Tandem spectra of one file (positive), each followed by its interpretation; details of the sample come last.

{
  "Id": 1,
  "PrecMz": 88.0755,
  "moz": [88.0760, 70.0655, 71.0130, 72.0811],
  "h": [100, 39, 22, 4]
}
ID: Likely formula C4H9NO ([M+H]+, ion C4H10NO+). RT 21.6 min. CE 53.
Ranked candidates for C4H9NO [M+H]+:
2-(1-Aziridinyl)ethanol, OCCN1CC1, p=26%
(1-methylaziridin-2-yl)methanol, CN1CC1CO, p=8%
3-aminobut-3-en-2-ol, C=C(N)C(C)O, p=6%
other, p=60%
Fragment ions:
70.0655 C4H8N+
88.0760 precursor

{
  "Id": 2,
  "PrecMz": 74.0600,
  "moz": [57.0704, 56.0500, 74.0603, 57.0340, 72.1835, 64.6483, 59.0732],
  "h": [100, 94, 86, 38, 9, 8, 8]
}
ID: Likely formula C3H7NO ([M+H]+, ion C3H8NO+). The spectrum may be mixed. RT 21.3 min. CE 53.
Ranked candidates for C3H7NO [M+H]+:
Aminoacetone, CC(=O)CN, p=51%
other, p=49%
Fragment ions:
56.0500 C3H6N+
57.0340 C3H5O+
74.0603 precursor

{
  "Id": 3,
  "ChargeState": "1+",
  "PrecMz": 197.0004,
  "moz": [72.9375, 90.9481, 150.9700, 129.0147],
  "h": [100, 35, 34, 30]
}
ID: Reads as inorganic or metal-containing ion. RT 21.5 min. CE 53.

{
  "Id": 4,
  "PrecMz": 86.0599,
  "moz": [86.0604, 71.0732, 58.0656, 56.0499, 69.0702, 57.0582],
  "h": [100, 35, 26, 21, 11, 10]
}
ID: Likely formula C4H7NO ([M+H]+, ion C4H8NO+). The spectrum may be mixed. RT 21.5 min. CE 53.
Ranked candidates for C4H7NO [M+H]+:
2-Pyrrolidinone, OC1=NCCC1, p=13%
1-(aziridin-1-yl)ethanone, CC(=O)N1CC1, p=4%
other, p=83%
Fragment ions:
56.0499 C3H6N+
58.0656 C3H8N+
86.0604 precursor

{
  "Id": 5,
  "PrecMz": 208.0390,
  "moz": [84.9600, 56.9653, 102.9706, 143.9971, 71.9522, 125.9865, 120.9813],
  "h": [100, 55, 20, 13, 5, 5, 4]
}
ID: Reads as inorganic or metal-containing ion. RT 21.3 min. CE 53.

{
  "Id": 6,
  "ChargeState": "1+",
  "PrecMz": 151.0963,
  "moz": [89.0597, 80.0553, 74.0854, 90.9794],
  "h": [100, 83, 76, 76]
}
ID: Likely formula C6H14O4 ([M+H]+, ion C6H15O4+). Some main peaks are unassigned, so the spectrum may be mixed. RT 21.4 min. CE 53.

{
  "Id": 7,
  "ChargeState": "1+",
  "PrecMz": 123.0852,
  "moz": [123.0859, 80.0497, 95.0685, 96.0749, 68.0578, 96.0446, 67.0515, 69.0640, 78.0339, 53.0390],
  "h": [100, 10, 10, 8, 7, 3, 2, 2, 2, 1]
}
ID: Neutral losses: HCN to 96.0749. RT 21.4 min. CE 53.

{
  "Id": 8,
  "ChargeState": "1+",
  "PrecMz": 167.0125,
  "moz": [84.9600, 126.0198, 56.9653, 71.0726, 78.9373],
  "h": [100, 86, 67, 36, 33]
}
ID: Reads as inorganic or metal-containing ion. RT 21.6 min. CE 53.

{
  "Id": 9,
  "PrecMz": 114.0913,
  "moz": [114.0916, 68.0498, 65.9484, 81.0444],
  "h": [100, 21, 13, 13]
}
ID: Ion formula probably C6H12NO+. The spectrum may be mixed. RT 21.5 min. CE 53.

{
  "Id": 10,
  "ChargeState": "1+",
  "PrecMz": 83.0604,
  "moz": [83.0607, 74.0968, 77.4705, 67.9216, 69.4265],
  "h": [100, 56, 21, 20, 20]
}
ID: Ion formula C4H7N2+; adduct and structure open. This scan alone may not settle the call. Some main peaks are unassigned, so the spectrum may be mixed. RT 21.5 min. CE 53.

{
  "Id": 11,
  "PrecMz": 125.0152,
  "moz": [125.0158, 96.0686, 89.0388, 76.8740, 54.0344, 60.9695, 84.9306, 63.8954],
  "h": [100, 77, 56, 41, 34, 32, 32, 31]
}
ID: Ion formula probably C7H6Cl+. This scan alone may not settle the call. RT 21.5 min. CE 53.

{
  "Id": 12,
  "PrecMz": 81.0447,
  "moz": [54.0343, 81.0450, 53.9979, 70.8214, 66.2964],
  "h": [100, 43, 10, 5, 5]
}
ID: Likely formula C4H4N2 ([M+H]+, ion C4H5N2+). RT 21.3 min. CE 53.
Ranked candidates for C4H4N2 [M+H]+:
Pyrimidine, c1cncnc1, p=29%
Pyridazine, c1ccnnc1, p=7%
Pyrazine, c1cnccn1, p=7%
other, p=57%
Fragment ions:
54.0343 C3H4N+
81.0450 precursor

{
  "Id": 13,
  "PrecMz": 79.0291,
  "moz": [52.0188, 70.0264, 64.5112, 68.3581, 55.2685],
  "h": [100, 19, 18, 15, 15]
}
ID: Ion formula probably C4H3N2+. RT 21.5 min. CE 53.
Fragment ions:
52.0188 C3H2N+

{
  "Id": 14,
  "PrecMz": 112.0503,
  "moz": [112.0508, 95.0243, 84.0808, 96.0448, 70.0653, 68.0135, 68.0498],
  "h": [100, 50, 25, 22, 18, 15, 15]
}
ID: Likely formula C4H5N3O ([M+H]+, ion C4H6N3O+). RT 21.5 min. CE 53.

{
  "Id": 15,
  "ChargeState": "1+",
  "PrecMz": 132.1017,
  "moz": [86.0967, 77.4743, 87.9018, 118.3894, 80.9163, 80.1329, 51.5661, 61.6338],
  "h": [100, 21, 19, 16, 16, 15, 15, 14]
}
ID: Likely formula C6H13NO2 ([M+H]+, ion C6H14NO2+). Some main peaks are unassigned, so the spectrum may be mixed. RT 21.4 min. CE 53.

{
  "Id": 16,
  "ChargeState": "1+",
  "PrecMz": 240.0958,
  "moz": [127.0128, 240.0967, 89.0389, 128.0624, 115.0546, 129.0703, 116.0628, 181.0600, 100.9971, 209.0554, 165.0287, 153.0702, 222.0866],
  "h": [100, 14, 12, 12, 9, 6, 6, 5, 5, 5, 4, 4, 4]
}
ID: Ion formula C13H17ClNO+; adduct and structure open. The selected precursor is its M+2 isotope peak. RT 21.4 min. CE 53.

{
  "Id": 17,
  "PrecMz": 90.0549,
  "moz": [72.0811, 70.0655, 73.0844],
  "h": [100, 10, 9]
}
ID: Ion formula C3H8NO2+; adduct and structure open. Some main peaks are unassigned, so the spectrum may be mixed. The spectrum may be mixed. RT 21.4 min. CE 53.

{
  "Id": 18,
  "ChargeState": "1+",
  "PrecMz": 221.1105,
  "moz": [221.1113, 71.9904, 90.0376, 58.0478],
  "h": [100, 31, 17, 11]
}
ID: Likely Xylazine, Cc1cccc(C)c1NC1=NCCCS1 (C12H16N2S, [M+H]+). Likely class: Benzene and substituted derivatives. RT 21.5 min. CE 53.
Ranked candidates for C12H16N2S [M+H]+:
Xylazine, Cc1cccc(C)c1NC1=NCCCS1, p=71%
N-(2,5-dimethylphenyl)-5,6-dihydro-4H-1,3-thiazin-2-amine, Cc1ccc(C)c(NC2=NCCCS2)c1, p=4%
N-(2,3-dimethylphenyl)-5,6-dihydro-4H-1,3-thiazin-2-amine, Cc1cccc(NC2=NCCCS2)c1C, p=4%
other, p=21%
Fragment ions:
71.9904 C2H2NS+
90.0376 C3H8NS+
221.1113 precursor

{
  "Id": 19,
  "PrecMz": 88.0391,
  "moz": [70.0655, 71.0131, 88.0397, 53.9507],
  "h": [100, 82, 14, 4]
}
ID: Ion formula C3H6NO2+; adduct and structure open. The spectrum may be mixed. RT 21.4 min. CE 53.

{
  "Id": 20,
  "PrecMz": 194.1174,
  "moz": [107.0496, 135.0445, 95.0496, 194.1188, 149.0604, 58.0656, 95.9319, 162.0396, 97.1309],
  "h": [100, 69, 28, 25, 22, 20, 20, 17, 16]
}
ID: Neutral losses: C2H7N to 149.0604, C3H9N to 135.0445. RT 21.4 min. CE 53.

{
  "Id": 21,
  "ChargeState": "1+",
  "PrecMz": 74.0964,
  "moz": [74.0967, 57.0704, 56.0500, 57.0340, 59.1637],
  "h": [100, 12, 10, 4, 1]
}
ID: Ion formula C4H12N+; adduct and structure open. RT 21.5 min. CE 53.

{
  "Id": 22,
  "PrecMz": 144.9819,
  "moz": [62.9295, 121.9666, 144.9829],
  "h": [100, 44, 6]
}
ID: Reads as inorganic or metal-containing ion. This scan alone may not settle the call. RT 21.4 min. CE 53.

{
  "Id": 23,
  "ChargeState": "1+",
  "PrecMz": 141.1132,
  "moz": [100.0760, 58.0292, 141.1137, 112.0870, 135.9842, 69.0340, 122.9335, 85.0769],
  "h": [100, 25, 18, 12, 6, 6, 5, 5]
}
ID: Ion formula C6H13N4+; adduct and structure open. Some main peaks are unassigned, so the spectrum may be mixed. RT 21.4 min. CE 53.

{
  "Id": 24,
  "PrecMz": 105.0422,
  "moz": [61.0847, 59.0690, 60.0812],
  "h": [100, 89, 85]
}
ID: Ion formula probably C4H6N2Na+. Another ion of the same compound would help confirm this. RT 21.6 min. CE 53.

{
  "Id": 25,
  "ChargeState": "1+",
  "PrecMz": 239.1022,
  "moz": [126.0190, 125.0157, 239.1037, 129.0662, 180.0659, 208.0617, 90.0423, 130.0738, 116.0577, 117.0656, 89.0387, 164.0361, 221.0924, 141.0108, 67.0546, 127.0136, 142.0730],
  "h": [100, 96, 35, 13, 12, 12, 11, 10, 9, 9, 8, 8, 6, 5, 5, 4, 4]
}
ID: Ion formula C13H17ClNO+; adduct and structure open. The selected precursor is its M+1 isotope peak. RT 21.4 min. CE 53.

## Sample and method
Organism: Rattus norvegicus
MS platform: Thermo Q Exactive Orbitrap
Material: serum
Treatment: fluoxetine
Time: 3 weeks treatment
Health: control (group housed)
Dose: 15 mg/kg/day
This injection: group: Control
Study: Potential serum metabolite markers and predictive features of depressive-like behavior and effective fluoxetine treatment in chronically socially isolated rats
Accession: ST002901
